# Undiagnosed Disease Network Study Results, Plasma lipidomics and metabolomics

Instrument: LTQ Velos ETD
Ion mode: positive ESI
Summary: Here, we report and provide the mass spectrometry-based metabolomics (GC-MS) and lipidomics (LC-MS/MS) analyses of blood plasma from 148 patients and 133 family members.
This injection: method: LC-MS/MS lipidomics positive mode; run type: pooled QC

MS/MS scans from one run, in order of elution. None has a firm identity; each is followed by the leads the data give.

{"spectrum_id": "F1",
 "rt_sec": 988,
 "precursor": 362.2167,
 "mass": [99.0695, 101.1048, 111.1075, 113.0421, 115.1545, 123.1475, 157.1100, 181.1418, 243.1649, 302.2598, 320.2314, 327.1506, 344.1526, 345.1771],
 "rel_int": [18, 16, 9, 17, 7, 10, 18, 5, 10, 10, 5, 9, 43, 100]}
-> Composition C17H32NO7+; not identified further. A better scan would help confirm this.

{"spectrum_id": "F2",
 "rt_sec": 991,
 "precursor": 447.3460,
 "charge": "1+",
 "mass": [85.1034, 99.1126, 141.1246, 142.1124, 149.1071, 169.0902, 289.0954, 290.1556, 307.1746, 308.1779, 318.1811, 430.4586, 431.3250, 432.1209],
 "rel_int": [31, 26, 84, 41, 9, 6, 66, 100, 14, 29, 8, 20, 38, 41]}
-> Ion formula probably C28H47O4+. Some main peaks are unassigned, so the spectrum may be mixed.

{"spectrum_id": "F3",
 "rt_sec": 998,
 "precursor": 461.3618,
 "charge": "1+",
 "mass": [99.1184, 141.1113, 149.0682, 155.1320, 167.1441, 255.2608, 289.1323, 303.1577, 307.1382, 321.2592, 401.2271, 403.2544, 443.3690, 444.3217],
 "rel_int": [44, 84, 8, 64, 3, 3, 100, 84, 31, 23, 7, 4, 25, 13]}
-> Composition C29H49O4+; not identified further. A better scan would help confirm this. Some main peaks are unassigned, so the spectrum may be mixed.

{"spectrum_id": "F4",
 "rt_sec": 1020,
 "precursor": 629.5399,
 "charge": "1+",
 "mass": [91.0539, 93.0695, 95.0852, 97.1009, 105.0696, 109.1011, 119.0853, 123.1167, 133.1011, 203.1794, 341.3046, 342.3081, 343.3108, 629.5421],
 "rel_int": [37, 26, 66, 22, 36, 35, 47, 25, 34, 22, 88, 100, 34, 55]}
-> Ion formula probably C41H71O4+. What was isolated is the M+2 isotope of that ion. Confidence 0.71.

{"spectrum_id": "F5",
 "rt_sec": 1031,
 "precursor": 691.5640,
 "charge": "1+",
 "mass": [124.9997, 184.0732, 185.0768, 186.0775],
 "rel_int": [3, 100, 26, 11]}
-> Reads as inorganic or metal-containing ion. A better scan would help confirm this. Confidence 0.74.

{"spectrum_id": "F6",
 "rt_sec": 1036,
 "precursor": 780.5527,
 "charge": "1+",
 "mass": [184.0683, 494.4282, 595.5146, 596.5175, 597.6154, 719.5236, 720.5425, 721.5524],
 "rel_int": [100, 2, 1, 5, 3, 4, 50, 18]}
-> Ion formula probably C44H79NO8P+. Some main peaks are unassigned, so the spectrum may be mixed.

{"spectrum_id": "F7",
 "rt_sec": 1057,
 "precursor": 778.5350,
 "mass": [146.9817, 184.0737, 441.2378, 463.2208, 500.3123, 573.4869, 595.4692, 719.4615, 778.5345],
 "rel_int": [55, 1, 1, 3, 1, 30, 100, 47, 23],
 "annotation": ["C2H5NaO4P+", "", "", "", "", "C37H65O4+", "", "C39H69NaO8P+", "precursor"]}
-> Ion formula probably C42H78NNaO8P+. Likely class: Glycerophospholipids. Confidence 0.51.

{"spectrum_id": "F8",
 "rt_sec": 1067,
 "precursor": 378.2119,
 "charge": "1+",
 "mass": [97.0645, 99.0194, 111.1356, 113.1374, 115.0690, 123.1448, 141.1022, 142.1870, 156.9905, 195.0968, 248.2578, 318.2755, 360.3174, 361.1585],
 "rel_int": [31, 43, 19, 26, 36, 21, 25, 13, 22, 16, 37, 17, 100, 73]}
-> Ion formula probably C17H32NO8+. A better scan would help confirm this.

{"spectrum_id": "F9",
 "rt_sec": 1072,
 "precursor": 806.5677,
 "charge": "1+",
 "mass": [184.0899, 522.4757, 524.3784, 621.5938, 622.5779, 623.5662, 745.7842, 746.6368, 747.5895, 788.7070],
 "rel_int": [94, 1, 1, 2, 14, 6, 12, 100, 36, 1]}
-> Ion formula probably C46H81NO8P+. A better scan would help confirm this. Some main peaks are unassigned, so the spectrum may be mixed.

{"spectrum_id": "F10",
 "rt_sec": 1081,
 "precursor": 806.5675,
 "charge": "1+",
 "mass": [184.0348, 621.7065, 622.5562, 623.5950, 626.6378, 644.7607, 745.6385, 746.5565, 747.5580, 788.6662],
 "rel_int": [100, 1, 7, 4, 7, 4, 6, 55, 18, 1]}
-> Ion formula probably C46H81NO8P+. A better scan would help confirm this.

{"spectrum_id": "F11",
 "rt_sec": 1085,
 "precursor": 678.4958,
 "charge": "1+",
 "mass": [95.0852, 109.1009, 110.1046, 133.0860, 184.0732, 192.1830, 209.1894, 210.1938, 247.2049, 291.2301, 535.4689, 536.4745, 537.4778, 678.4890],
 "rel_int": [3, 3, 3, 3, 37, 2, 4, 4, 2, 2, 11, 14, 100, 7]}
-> Ion formula probably C36H71NO8P+. What was isolated is the M+2 isotope of that ion. Confidence 0.64.

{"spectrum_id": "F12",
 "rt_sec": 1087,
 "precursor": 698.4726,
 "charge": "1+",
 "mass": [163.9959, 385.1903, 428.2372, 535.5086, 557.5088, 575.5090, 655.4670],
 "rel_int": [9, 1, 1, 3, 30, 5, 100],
 "annotation": ["", "", "", "", "", "", "C35H69NaO7P+"]}
-> Ion C36H70NNaO8P+, likely [M+Na]+ of C36H70NO8P; structure open. Likely class: Glycerophospholipids. A better scan would help confirm this. Confidence 0.93.

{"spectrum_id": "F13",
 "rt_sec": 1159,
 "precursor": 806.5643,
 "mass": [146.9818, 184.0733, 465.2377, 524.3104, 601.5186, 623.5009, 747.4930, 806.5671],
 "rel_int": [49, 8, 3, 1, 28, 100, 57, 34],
 "annotation": ["C2H5NaO4P+", "", "", "", "C39H69O4+", "", "C41H73NaO8P+", "precursor"]}
-> Likely the lipid PC 36:3 (C44H82NO8P, [M+Na]+). Confidence 0.84.

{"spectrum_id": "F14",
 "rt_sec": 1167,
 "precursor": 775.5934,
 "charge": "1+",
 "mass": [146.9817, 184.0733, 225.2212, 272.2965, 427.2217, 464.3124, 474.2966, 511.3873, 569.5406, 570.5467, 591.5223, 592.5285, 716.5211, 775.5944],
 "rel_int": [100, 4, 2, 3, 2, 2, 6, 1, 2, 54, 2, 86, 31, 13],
 "annotation": ["", "C5H15NO4P+", "", "", "", "", "C24H45NO6P+", "", "", "C35H72NO4+", "", "C37H70NO4+", "C39H75NO8P+", "precursor"]}
-> Ion formula probably C42H84N2O8P+. A better scan would help confirm this. Confidence 0.75.

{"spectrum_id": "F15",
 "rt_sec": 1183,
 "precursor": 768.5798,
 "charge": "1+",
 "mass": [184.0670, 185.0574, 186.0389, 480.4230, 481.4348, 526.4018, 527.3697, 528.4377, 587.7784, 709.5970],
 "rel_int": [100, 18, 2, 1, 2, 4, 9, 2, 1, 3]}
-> Ion formula probably C44H81NO7P+. What was isolated is the M+2 isotope of that ion.

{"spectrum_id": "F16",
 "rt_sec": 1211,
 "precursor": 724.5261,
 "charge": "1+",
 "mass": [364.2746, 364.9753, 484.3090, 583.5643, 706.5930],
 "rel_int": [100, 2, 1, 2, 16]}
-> Likely the lipid PE 36:3 (C41H76NO8P, [M+H-H2O]+). Confidence 0.78.

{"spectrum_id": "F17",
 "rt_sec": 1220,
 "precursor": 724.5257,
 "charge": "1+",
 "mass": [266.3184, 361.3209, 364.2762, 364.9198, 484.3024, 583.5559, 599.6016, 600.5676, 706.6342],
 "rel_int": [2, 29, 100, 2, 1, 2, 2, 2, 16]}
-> Ion formula probably C41H75NO7P+. A better scan would help confirm this. Confidence 0.71.

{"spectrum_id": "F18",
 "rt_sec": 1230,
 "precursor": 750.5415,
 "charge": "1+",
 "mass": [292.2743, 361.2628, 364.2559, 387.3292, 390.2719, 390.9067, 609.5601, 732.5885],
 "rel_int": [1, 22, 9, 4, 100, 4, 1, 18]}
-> Composition C43H77NO7P+; not identified further. A better scan would help confirm this.

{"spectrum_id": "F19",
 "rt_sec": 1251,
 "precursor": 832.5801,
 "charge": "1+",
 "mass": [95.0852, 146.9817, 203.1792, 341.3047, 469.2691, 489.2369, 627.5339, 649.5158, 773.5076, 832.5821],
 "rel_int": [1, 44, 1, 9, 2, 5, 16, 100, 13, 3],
 "annotation": ["", "C2H5NaO4P+", "", "C21H41O3+", "", "C25H39NaO6P+", "C41H71O4+", "", "C43H75NaO8P+", "precursor"]}
-> Tentatively the lipid PC 38:4 (C46H84NO8P, [M+Na]+). Confidence 0.50.

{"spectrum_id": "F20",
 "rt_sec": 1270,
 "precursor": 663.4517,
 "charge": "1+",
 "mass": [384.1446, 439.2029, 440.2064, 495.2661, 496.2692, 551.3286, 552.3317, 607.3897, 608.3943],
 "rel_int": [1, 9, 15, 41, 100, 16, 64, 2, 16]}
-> [M+H]+ of C42H63O4P, probably Tris(2,4-di-tert-butylphenyl)phosphate, CC(C)(C)c1ccc(OP(=O)(Oc2ccc(C(C)(C)C)cc2C(C)(C)C)Oc2ccc(C(C)(C)C)cc2C(C)(C)C)c(C(C)(C)C)c1.

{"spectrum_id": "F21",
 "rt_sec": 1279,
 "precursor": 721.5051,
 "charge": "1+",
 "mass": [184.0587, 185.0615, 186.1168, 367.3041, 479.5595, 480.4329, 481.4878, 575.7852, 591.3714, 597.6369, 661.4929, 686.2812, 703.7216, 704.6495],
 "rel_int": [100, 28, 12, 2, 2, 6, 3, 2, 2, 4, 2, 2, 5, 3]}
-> Ion formula probably C38H73O12+. A better scan would help confirm this.

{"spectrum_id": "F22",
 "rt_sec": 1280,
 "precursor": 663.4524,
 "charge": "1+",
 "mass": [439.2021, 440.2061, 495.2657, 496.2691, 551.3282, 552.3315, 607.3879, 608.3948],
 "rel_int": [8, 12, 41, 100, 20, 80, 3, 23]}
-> [M+H]+ of C42H63O4P, probably Tris(2,4-di-tert-butylphenyl)phosphate, CC(C)(C)c1ccc(OP(=O)(Oc2ccc(C(C)(C)C)cc2C(C)(C)C)Oc2ccc(C(C)(C)C)cc2C(C)(C)C)c(C(C)(C)C)c1.

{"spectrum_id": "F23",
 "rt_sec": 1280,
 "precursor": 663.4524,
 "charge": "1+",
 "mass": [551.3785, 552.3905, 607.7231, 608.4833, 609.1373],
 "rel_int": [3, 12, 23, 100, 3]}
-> Composition C42H64O4P+; not identified further. A better scan would help confirm this.

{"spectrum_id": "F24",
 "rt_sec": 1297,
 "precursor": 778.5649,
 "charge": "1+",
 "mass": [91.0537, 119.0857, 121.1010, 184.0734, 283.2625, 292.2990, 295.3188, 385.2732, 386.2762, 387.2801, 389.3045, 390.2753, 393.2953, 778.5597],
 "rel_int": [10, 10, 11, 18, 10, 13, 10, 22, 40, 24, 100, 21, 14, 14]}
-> Ion formula probably C45H79NO7P+. What was isolated is the M+2 isotope of that ion. Confidence 0.61.

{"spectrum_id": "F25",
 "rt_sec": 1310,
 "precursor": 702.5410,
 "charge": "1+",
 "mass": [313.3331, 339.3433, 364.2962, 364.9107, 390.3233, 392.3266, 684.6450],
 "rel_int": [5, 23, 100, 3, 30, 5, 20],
 "annotation": ["", "", "C19H43NO3P+", "", "", "", ""]}
-> Ion formula probably C39H77NO7P+. A better scan would help confirm this. Confidence 0.85.

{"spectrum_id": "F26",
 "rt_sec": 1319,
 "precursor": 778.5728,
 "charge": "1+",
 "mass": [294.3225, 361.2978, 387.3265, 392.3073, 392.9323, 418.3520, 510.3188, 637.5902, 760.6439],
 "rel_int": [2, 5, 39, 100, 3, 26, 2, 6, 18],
 "annotation": ["", "", "C26H43O2+", "", "", "", "", "C44H77O2+", ""]}
-> Composition C45H81NO7P+; not identified further. Likely class: Glycerophospholipids. A better scan would help confirm this. Confidence 0.98.

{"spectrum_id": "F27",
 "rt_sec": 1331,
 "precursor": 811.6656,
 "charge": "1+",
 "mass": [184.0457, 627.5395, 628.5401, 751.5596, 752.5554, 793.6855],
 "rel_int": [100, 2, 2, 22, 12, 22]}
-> Ion formula probably C47H92N2O6P+. A better scan would help confirm this. Some main peaks are unassigned, so the spectrum may be mixed.

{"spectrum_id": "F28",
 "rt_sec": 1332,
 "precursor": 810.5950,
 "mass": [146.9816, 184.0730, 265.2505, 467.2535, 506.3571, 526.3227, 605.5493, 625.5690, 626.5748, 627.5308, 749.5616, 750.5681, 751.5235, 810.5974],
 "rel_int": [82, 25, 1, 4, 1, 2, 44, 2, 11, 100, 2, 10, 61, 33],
 "annotation": ["C2H5NaO4P+", "", "", "C23H41NaO6P+", "", "", "", "", "", "C39H72NaO4+", "", "", "C41H77NaO8P+", "precursor"]}
-> Ion formula probably C44H86NNaO8P+. A better scan would help confirm this. Confidence 0.70.

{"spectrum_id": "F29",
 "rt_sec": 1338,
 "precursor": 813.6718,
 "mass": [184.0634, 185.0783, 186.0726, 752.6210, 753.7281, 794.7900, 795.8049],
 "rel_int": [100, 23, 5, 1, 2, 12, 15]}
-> Tentatively the lipid SM 42:3;O2 (C47H91N2O6P, [M+H]+). What was isolated is the M+2 isotope of that ion. Confidence 0.51.
